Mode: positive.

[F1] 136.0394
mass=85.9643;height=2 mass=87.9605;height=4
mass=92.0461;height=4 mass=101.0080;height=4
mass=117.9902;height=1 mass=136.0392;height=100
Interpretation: Ion formula probably C7H6NO2+. RT = 3.6 min

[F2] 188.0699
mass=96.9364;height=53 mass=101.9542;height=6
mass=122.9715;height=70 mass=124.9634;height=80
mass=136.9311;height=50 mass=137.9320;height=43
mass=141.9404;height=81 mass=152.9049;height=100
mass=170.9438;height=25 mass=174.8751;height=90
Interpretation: Ion formula probably C6H11ClN5+. Much of the strong signal is not assigned to this ion. RT = 4.2 min

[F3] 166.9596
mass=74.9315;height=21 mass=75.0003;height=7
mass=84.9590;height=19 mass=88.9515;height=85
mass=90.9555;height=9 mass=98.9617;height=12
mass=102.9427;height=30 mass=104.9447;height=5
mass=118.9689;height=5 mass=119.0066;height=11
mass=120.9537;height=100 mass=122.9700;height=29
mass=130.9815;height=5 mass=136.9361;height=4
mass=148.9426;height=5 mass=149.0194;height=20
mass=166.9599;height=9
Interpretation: Likely inorganic or metal-containing ion. This scan alone may not settle the call. Estimated probability 0.78. RT = 3.3 min

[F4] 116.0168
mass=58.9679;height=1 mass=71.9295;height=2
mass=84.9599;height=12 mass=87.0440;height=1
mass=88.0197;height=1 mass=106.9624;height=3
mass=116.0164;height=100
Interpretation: Ion formula probably C4H6NOS+. RT = 3.8 min

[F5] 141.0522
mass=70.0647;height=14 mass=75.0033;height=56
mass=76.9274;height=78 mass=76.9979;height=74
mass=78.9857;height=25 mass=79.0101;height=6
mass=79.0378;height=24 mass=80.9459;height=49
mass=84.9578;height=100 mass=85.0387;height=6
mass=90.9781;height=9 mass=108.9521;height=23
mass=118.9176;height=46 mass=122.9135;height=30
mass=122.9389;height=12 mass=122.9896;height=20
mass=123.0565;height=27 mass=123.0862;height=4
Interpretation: No confident match or formula. RT = 3.8 min

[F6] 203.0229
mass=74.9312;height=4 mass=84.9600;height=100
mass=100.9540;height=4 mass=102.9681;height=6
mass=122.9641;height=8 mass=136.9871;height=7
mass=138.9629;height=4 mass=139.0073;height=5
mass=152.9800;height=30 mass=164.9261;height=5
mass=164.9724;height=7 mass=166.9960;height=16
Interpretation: Likely inorganic or metal-containing ion. Estimated probability 0.80. RT = 4.1 min

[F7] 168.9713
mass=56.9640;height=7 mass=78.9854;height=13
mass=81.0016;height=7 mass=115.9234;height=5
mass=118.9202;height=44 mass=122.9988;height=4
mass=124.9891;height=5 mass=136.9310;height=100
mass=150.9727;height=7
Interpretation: Likely inorganic or metal-containing ion. This scan alone may not settle the call. Estimated probability 0.78. RT = 4.2 min

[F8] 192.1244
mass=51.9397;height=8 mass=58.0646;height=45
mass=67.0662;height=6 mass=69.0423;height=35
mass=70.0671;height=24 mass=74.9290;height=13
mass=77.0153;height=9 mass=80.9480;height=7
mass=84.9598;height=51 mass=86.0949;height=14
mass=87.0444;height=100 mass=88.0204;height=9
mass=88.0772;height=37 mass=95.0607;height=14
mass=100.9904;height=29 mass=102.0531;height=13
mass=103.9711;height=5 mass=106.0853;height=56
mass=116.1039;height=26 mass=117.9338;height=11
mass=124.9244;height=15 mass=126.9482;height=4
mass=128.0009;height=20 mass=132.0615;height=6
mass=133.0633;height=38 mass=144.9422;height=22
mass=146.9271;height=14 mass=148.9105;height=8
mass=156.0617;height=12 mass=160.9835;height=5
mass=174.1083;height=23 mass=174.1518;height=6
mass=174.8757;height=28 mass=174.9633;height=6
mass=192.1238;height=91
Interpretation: No confident match or formula. RT = 3.5 min

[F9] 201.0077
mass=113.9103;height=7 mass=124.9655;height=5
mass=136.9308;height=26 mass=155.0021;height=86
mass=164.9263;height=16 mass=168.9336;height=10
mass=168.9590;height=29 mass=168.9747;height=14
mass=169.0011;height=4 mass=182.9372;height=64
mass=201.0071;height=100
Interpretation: Likely inorganic or metal-containing ion. Estimated probability 0.80. RT = 3.6 min

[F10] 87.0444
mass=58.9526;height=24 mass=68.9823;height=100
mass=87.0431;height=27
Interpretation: Ion formula probably C4H7O2+. This scan alone may not settle the call. Much of the strong signal is not assigned to this ion. RT = 2.9 min

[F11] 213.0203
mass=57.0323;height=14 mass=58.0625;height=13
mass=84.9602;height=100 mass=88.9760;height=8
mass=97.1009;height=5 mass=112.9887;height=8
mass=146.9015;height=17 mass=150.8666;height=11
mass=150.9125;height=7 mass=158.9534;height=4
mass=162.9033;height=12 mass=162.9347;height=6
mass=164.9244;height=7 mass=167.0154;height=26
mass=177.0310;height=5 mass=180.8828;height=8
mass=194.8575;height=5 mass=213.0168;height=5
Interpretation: Precursor loses CH2O2 to 167.0154. RT = 3.4 min

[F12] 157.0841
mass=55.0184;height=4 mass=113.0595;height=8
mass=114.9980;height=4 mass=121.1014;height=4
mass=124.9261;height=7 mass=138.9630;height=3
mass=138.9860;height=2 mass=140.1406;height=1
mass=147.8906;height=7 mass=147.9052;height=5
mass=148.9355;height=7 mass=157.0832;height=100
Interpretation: Unknown. RT = 3.3 min

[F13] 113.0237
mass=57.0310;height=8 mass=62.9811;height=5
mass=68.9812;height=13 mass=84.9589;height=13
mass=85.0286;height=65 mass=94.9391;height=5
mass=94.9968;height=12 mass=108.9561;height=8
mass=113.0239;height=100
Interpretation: C5H5O3+; most likely C5H4O3 as [M+H]+. No structure assigned. Estimated probability 0.81. RT = 4.2 min.
Assigned peaks: 85.0286: C4H5O2+ loss of CO; 113.0239: C5H5O3+ precursor
Candidates for C5H4O3 [M+H]+, with the chance of each: 6% 5-methylfuran-2,3-dione, CC1=CC(=O)C(=O)O1; 5% 5-hydroxyfuran-2-carbaldehyde, O=Cc1ccc(O)o1; 5% 2-hydroxyfuran-3-carbaldehyde, O=Cc1ccoc1O; 84% none of these

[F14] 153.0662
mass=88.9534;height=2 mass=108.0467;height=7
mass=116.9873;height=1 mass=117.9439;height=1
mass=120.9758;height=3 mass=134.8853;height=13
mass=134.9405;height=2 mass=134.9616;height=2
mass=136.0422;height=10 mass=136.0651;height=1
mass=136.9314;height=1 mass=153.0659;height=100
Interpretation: Composition C7H9N2O2+; not identified further. RT = 3.5 min

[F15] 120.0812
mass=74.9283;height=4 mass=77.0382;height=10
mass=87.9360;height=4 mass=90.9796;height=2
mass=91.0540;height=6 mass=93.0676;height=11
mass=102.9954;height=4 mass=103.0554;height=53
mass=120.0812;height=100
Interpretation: Composition C8H10N+; not identified further. This scan alone may not settle the call. RT = 4.2 min

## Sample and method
Species: Mus musculus
Acquired on: 6545 Q-TOF LC/MS
Treatment: ARDS, sham treatment
Extract: chloroform-methanol-water (1:3:1)
Material: bronchoalveolar lavage fluid
Health: ARDS
Latitude and longitude as deposited: 40.00 N, 83.02 W
Dataset: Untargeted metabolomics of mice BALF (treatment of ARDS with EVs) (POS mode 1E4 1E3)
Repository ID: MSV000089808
